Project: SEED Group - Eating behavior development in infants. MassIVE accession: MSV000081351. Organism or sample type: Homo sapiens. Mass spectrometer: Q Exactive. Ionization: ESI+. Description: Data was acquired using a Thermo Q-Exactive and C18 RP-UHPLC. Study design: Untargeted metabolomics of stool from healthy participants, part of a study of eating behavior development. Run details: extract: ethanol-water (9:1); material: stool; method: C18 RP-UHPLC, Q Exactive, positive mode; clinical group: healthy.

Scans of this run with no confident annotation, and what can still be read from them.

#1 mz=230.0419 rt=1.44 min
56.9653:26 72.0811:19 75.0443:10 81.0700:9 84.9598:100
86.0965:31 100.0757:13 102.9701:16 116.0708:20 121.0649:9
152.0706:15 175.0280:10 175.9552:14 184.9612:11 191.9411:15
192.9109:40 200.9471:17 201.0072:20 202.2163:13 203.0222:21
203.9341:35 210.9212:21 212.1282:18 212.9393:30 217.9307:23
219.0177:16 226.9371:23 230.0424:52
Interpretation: Composition C10H9NNaO4+; not identified further. This ion alone may not settle the call. Much of the strong signal is not assigned to this ion.

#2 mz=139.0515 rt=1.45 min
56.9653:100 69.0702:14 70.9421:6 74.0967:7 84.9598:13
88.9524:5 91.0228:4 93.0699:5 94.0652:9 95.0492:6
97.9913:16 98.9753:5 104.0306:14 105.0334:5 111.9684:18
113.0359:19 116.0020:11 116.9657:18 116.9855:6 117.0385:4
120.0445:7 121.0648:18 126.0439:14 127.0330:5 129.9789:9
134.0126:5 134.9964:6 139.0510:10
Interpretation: Unknown.

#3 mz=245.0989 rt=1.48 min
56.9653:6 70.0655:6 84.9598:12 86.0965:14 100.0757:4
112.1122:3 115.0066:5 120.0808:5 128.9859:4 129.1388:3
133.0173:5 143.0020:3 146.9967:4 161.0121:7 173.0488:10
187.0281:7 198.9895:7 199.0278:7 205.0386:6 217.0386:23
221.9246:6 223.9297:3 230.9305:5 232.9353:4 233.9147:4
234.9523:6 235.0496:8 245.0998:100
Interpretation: By mass alone: 120.0808 C8H10N+. Often a marker: 120.0808 (phenylalanine immonium); isomers are possible.
